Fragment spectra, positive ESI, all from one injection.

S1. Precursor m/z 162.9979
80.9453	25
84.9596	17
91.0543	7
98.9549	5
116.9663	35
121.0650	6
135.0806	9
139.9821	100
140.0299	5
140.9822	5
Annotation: Reads as inorganic or metal-containing ion. It comes off at 136 s.

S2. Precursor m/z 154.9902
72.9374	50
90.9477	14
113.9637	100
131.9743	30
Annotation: Reads as inorganic or metal-containing ion. It comes off at 130 s.

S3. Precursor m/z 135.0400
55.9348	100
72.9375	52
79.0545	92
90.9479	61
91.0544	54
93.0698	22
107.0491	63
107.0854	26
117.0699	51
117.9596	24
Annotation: By mass alone: 79.0545 C6H7+. It comes off at 142 s.

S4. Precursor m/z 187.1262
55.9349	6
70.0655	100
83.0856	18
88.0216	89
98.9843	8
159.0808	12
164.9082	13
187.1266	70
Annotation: C9H19N2S+; most likely C9H18N2S as [M+H]+. No structure assigned. It comes off at 134 s.
Annotated peaks: 187.1266 precursor; 88.0216 C3H6NS+ (loss of C6H13N); 83.0856 C6H11+ (loss of C3H8N2S); 70.0655 C4H8N+ (loss of C5H11NS)
Possible structures for C9H18N2S [M+H]+ (probability): 1,3-diethyl-1,3-diazepane-2-thione, CCN1CCCCN(CC)C1=S 0.11; 3-butyl-2,3,6,7-tetrahydro-1,4-thiazepin-5-amine, CCCCC1CSCCC(N)=N1 0.05; none of these 0.84

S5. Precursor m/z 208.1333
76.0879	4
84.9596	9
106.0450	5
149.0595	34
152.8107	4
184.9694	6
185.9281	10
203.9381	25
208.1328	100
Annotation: Best ion formula, uncertain: C12H18NO2+. It comes off at 144 s.

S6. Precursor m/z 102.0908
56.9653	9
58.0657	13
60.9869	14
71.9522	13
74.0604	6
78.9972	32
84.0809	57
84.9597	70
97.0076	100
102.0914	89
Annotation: Ion formula C5H12NO+; adduct and structure open. Much of the strong signal is not assigned to this ion. It comes off at 122 s.

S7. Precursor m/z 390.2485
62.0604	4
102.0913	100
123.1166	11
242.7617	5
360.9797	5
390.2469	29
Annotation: Best ion formula, uncertain: C19H36NO7+. This scan alone may not settle the call. It comes off at 121 s.
Annotated peaks: 390.2469 precursor; 123.1166 C9H15+; 102.0913 C5H12NO+; 62.0604 C2H8NO+

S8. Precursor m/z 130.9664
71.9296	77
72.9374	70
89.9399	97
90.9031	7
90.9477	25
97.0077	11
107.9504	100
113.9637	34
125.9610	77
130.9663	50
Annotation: Reads as inorganic or metal-containing ion. It comes off at 124 s.

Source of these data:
Species: Mus musculus
Mass spectrometer: Q Exactive
Preparation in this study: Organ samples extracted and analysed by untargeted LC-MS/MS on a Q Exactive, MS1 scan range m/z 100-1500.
Sample: sex: female; material: heart
Project: ABX 3D Mouse Plates 22-28
Keywords: 3DMouse
